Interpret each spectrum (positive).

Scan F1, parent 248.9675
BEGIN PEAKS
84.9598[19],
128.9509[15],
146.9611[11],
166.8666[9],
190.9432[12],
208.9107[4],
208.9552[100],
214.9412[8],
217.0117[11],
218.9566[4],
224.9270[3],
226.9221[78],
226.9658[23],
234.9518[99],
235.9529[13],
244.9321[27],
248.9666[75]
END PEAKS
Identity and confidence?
Reads as inorganic or metal-containing ion. RT 0.8 min.

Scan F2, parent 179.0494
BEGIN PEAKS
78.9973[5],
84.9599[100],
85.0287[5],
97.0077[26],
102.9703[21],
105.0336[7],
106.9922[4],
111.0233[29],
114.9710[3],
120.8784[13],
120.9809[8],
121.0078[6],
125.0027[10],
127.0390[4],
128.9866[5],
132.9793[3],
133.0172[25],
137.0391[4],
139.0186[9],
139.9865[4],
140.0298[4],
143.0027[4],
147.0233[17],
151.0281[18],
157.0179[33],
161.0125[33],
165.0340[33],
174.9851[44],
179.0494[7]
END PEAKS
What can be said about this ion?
Likely calcium adduct ion: CaC7H11N2O+. RT 0.8 min.

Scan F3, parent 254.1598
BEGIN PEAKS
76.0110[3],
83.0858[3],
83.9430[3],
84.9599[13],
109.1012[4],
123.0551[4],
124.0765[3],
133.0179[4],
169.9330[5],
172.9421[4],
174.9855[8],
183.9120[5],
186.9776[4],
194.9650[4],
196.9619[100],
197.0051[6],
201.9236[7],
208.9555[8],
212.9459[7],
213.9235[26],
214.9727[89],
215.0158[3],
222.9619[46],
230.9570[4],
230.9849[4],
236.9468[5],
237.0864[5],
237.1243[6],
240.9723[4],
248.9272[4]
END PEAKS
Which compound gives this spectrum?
Reads as inorganic or metal-containing ion. This scan alone may not settle the call. RT 0.8 min.

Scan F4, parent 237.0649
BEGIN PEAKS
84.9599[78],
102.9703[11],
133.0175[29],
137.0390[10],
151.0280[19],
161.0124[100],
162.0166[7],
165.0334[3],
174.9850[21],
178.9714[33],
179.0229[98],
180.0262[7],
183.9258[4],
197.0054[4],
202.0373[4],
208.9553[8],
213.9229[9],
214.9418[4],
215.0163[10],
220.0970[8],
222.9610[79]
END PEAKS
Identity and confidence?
Likely calcium adduct ion: CaC7H17O6+. RT 0.8 min.

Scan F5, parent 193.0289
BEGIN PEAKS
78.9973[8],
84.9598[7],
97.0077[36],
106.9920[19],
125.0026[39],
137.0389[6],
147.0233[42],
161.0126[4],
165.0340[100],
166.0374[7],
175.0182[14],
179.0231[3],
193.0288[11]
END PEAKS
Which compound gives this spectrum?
Neutral losses: H2O to 175.0182, CO to 165.0340, CH2O2 to 147.0233. Ranked ion formulas (unconfirmed): C10H6FO3+, score 0.36. RT 0.8 min.

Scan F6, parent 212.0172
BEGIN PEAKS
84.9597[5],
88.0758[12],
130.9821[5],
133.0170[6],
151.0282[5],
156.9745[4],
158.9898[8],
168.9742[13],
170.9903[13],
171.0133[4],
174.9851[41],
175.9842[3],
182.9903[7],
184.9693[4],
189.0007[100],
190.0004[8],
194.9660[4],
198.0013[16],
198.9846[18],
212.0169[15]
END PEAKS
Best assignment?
Likely calcium adduct ion: CaC6H10N3OS+. RT 0.8 min.

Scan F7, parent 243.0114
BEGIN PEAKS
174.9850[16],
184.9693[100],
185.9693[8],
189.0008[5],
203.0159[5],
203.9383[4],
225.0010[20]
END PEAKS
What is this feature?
Reads as inorganic or metal-containing ion. RT 0.8 min.

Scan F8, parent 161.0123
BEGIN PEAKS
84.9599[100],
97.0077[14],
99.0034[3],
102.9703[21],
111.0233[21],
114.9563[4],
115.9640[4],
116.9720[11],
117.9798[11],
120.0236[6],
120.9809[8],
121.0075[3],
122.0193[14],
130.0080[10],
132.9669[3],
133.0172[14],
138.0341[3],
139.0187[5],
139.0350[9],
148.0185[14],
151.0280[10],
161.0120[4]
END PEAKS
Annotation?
Likely calcium adduct ion: CaC4H9O4+. This scan alone may not settle the call. RT 0.9 min.

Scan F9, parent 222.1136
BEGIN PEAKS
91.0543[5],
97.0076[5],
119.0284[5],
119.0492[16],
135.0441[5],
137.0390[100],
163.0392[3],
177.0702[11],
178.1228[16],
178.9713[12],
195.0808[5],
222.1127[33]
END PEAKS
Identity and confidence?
C12H16NO3+; most likely C12H15NO3 as [M+H]+. No structure assigned. RT 0.9 min.
Fragment ions: 222.1127: C12H16NO3+ (precursor); 178.1228: C11H16NO+ (CO2 lost); 135.0441: C8H7O2+ (C4H9NO lost); 119.0492: C8H7O+; 91.0543: C7H7+

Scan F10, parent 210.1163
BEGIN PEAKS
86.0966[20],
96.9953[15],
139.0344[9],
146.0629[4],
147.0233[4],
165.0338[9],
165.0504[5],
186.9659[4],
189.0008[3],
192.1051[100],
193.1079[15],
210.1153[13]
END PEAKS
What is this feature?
Tentative composition C8H20NO3S+. This scan alone may not settle the call. RT 0.9 min.
Fragment ions: 210.1153: C8H20NO3S+ (precursor); 192.1051: C8H18NO2S+ (H2O lost); 96.9953: CH5O3S+; 86.0966: C5H12N+

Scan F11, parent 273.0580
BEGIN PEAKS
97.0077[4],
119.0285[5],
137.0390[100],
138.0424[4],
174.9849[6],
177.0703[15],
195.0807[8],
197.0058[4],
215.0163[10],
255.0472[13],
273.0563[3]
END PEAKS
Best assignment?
Neutral losses: H2O to 255.0472. Ranked ion formulas (unconfirmed): C15H13O3S+, score 0.57. The first would be C15H12O3S as [M+H]+. If C15H13O3S+: fragments: 255.0472 C15H11O2S+, 215.0163 C12H7O2S+, 195.0807 C14H11O+, 177.0703 C14H9+. RT 0.9 min.

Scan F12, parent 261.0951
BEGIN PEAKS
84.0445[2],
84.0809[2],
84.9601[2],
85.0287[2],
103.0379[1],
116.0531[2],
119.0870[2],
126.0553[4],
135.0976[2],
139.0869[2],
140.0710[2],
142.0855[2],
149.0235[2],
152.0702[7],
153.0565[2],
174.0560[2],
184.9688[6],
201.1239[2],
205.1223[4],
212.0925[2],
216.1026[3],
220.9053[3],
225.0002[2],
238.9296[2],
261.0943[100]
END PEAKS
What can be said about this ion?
By mass alone: 140.0710 C7H10NO2+, 139.0869 C7H11N2O+, 126.0553 C6H8NO2+, 85.0287 C4H5O2+, 84.0809 C5H10N+, 84.0445 C4H6NO+. RT 0.9 min.

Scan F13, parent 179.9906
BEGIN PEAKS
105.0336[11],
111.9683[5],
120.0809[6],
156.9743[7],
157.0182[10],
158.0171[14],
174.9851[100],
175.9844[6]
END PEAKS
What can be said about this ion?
Reads as inorganic or metal-containing ion. RT 0.9 min.

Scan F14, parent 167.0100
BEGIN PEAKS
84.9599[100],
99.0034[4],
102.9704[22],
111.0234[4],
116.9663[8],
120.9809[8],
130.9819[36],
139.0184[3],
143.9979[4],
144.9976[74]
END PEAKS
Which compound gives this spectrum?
Reads as inorganic or metal-containing ion. RT 0.9 min.

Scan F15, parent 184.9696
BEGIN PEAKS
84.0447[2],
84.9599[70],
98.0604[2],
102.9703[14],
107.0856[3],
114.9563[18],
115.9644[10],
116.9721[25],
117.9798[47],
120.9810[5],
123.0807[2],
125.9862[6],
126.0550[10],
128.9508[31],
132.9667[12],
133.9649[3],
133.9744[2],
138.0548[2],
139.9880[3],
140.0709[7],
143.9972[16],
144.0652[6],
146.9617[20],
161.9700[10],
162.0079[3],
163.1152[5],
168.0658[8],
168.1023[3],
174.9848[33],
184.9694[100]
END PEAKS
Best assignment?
Reads as inorganic or metal-containing ion. RT 0.9 min.

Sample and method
Source given for the study: environmental samples
Instrument: Q Exactive
Preparation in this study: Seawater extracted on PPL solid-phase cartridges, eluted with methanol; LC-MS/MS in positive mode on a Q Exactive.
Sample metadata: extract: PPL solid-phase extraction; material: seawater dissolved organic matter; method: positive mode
Title: Marine DOM Hawaii K-Bay Survey
